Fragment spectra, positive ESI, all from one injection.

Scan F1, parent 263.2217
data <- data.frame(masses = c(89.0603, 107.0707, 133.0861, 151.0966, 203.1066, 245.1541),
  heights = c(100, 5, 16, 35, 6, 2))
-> Fragments: 151.0966 C6H15O4+, 107.0707 C4H11O3+. [M+H]+ of C14H30O4; a weak lead is 2-[2-(2-octoxyethoxy)ethoxy]ethanol, CCCCCCCCOCCOCCOCCO or something close to it. Retention 9.5 min.
Ranked candidates for C14H30O4 [M+H]+: 20% 2-[2-(2-octoxyethoxy)ethoxy]ethanol, CCCCCCCCOCCOCCOCCO; 80% not listed

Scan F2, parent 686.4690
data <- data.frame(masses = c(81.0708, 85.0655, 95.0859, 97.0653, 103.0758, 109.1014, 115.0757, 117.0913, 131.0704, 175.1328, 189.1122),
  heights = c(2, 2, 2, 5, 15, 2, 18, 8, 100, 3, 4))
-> Ion formula probably C33H68NO13+. Retention 9.7 min.

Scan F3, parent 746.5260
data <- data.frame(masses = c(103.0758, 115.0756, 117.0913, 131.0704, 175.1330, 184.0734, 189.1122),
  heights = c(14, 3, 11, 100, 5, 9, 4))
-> Peaks explained: 131.0704 C6H11O3+, 103.0758 C5H11O2+. Ion C36H76NO14+, likely [M+NH4]+ of C36H72O14; structure open. Retention 9.8 min.
Ranked candidates for C36H72O14 [M+NH4]+: 10% CC(O)COC(C)COC(C)COC(C)COC(C)COC(C)COC(C)COC(C)COC(C)COC(C)COC(C)COC(C)C(=O)O (in silico); 5% CC(O)COC(C)COC(C)COC(C)COC(C)COC(C)COC(C)COC(C)COC(C)COC(C)COC(C)COCCC(=O)O; 85% not listed

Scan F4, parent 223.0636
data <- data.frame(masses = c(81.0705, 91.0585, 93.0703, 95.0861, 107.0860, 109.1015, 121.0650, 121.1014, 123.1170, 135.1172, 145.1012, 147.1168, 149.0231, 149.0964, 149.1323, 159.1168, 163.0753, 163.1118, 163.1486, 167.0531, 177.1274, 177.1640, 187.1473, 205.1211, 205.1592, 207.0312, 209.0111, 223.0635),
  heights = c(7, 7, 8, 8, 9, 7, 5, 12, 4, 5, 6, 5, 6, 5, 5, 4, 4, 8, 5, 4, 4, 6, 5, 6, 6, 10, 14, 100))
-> Small ions: 121.0650 C8H9O+, 107.0860 C8H11+, 95.0861 C7H11+, 93.0703 C7H9+, 81.0705 C6H9+. Retention 9.8 min.

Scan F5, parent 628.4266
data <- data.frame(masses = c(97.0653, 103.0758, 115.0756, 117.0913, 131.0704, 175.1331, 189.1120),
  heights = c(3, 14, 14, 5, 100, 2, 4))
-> Ion C30H62NO12+, likely [M+NH4]+ of C30H58O12; structure open. Retention 9.3 min.

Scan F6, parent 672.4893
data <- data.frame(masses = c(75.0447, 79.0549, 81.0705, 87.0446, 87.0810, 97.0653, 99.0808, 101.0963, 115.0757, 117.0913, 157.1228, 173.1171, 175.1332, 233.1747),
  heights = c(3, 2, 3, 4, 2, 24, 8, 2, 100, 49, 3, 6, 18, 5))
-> Ion C33H70NO12+, likely [M+NH4]+ of C33H66O12; structure open. Retention 9.7 min.
Ranked candidates for C33H66O12 [M+NH4]+: 13% CC(O)COC(C)COC(C)COC(C)COC(C)COC(C)COC(C)COC(C)COC(C)COC(C)COCC1CO1 (in silico); 87% not listed

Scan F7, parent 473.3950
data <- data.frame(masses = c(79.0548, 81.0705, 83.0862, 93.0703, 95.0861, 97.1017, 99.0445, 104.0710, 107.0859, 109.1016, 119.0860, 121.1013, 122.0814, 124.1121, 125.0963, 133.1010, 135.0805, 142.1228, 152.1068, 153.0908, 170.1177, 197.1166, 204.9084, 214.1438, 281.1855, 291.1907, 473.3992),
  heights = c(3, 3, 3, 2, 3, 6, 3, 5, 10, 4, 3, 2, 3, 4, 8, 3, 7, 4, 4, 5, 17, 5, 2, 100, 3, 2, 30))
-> Ranked ion formulas (unconfirmed): C26H53N2O5+, score 0.51. Under C26H53N2O5+: fragments: 214.1438 C11H20NO3+, 170.1177 C9H16NO2+, 135.0805 C9H11O+, 125.0963 C8H13O+, 107.0859 C8H11+, 97.1017 C7H13+. Retention 9.6 min.

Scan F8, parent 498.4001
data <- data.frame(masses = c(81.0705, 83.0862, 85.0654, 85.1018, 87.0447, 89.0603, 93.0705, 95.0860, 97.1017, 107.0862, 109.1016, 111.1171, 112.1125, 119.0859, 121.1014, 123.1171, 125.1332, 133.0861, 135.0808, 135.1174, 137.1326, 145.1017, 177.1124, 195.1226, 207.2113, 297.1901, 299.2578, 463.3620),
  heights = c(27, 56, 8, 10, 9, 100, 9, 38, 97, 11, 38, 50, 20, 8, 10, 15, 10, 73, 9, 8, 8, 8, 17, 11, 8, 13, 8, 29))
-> Assigned ions: 133.0861 C6H13O3+, 97.1017 C7H13+, 89.0603 C4H9O2+. [M+NH4]+ of C25H52O8; a weak lead is CCCCCCCCCCCOCCOCCOCCOCCOCCOCCOCCO or something close to it. Retention 9.6 min.
Ranked candidates for C25H52O8 [M+NH4]+: 10% CCCCCCCCCCCC(O)COCCOCCOCCOCCOCCOCCO (in silico); 4% CCCCCCCCCCCOCCOCCOCCOCCOCCOCCOCCO; 86% not listed

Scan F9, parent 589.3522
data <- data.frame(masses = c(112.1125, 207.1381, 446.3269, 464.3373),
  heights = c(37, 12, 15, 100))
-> Small ions: 112.1125 C7H14N+. Ranked ion formulas (unconfirmed): C29H53N2O8S+, score 0.08. Retention 9.8 min.

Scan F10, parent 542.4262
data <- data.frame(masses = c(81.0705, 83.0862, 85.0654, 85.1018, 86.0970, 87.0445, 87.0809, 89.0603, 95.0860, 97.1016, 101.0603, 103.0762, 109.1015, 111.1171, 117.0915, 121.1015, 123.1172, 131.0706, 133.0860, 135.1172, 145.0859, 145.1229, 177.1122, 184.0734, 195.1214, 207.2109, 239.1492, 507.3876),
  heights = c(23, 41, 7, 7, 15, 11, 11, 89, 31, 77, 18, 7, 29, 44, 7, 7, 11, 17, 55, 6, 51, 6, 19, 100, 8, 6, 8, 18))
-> Small ions: 145.0859 C7H13O3+, 133.0860 C6H13O3+, 111.1171 C8H15+, 109.1015 C8H13+, 97.1016 C7H13+, 95.0860 C7H11+, 89.0603 C4H9O2+, 83.0862 C6H11+. Often a marker: 133.0860 (polyethylene glycol unit), 89.0603 (polyethylene glycol unit); isomers are possible. Retention 9.6 min.

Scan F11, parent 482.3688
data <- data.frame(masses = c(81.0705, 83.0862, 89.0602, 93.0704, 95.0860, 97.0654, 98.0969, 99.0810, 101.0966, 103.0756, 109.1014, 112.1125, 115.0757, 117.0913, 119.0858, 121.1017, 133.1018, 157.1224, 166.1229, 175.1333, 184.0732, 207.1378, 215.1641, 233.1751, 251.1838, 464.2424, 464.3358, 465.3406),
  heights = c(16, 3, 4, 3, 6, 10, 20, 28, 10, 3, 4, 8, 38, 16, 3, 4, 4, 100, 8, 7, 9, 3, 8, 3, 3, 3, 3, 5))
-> Main product ions: 157.1224 C9H17O2+, 117.0913 C6H13O2+, 115.0757 C6H11O2+, 99.0810 C6H11O+. Ion formula probably C24H52NO8+. Retention 9.6 min.

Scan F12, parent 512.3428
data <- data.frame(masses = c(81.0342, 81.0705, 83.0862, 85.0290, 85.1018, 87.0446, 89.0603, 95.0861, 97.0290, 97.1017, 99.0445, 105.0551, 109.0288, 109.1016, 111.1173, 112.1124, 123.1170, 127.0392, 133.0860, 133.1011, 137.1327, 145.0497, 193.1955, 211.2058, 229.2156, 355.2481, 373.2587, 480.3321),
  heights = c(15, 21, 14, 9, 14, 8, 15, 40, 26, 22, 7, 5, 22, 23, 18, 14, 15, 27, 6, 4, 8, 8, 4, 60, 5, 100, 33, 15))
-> Small ions: 127.0392 C6H7O3+, 111.1173 C8H15+, 109.1016 C8H13+, 109.0288 C6H5O2+, 97.1017 C7H13+, 97.0290 C5H5O2+, 95.0861 C7H11+, 81.0705 C6H9+. Retention 9.7 min.

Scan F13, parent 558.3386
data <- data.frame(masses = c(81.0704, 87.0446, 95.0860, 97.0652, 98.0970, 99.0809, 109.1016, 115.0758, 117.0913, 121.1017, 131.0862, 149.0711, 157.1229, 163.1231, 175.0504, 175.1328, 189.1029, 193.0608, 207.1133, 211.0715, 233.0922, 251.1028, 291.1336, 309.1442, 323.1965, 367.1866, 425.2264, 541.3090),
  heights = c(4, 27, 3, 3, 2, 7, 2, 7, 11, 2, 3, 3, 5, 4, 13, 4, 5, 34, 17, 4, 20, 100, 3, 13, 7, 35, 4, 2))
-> Assigned ions: 367.1866 C18H27N2O6+, 251.1028 C12H15N2O4+, 193.0608 C9H9N2O3+. Ion formula probably C27H48N3O9+. Retention 9.7 min.

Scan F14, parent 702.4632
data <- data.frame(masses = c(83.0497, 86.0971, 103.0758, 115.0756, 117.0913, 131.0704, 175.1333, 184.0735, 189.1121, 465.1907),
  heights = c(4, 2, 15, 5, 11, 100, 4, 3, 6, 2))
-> Peaks explained: 131.0704 C6H11O3+, 103.0758 C5H11O2+. Ion C33H68NO14+, likely [M+NH4]+ of C33H64O14; structure open. Retention 9.8 min.

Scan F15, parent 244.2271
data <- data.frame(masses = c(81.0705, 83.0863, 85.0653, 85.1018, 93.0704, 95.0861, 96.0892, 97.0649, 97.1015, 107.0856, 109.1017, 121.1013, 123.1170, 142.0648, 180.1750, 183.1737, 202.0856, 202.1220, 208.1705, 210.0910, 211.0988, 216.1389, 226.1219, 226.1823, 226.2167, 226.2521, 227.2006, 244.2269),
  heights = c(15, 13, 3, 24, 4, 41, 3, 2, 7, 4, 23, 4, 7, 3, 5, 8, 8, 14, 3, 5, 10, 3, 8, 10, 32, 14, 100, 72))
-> Neutral losses: NH3 to 227.2006, H2O to 226.2167. [M+H]+ of C14H29NO2; a weak lead is N-(3-hydroxypropyl)undecanamide, CCCCCCCCCCC(=O)NCCCO or something close to it. Class: Organonitrogen compounds. Retention 9.7 min.
Ranked candidates for C14H29NO2 [M+H]+: 30% N-lauroylethanolamine, CCCCCCCCCCCC(=O)NCCO; 11% N-(3-hydroxypropyl)undecanamide, CCCCCCCCCCC(=O)NCCCO; 5% 2-aminoethyl dodecanoate, CCCCCCCCCCCC(=O)OCCN; 54% not listed

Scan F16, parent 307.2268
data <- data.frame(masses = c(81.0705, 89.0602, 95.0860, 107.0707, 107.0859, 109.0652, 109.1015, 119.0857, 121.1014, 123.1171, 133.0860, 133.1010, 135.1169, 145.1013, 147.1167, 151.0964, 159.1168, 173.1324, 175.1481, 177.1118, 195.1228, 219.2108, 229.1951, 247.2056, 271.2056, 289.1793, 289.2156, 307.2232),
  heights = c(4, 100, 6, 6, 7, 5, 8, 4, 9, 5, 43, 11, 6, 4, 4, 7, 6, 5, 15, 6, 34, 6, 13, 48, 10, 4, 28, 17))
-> Neutral losses: C2H4O2 to 247.2056. Peaks explained: 247.2056 C17H27O+, 175.1481 C13H19+. Ion C19H31O3+, likely [M+H]+ of C19H30O3; structure open. Retention 9.5 min.

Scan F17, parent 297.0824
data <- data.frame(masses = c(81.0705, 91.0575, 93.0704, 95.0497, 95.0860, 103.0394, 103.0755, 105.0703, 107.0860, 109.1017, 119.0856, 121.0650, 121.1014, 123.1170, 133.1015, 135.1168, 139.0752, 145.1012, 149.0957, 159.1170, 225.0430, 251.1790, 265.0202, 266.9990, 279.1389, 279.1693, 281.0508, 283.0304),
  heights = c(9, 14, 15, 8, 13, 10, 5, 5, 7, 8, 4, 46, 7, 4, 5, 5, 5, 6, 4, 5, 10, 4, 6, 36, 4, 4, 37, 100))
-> Reads as metal adduct ion. Retention 9.8 min.

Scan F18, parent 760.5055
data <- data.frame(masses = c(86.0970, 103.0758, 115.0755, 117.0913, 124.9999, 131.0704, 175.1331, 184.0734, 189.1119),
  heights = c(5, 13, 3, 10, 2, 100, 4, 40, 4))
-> Small ions: 131.0704 C6H11O3+, 117.0913 C6H13O2+, 103.0758 C5H11O2+. Retention 9.7 min.

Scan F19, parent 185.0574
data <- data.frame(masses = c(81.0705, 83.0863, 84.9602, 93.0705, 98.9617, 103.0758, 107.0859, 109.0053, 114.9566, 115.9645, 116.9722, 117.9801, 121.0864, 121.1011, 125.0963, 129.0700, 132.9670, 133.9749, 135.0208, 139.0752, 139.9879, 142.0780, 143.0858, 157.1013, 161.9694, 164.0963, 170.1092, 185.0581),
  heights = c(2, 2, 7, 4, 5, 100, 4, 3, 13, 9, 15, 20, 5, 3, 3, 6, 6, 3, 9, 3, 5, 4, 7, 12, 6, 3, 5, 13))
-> Small ions: 129.0700 C10H9+, 103.0758 C5H11O2+. Ranked ion formulas (unconfirmed): C5H14O5P+, score 0.16. Retention 9.4 min.

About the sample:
Source given for the study: environmental samples
Instrument: Q Exactive
Preparation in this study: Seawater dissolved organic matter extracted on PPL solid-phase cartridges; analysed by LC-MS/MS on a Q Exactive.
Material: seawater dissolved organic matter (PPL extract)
Extract: PPL solid phase extraction
Setting: coastal survey (SMART)
Title: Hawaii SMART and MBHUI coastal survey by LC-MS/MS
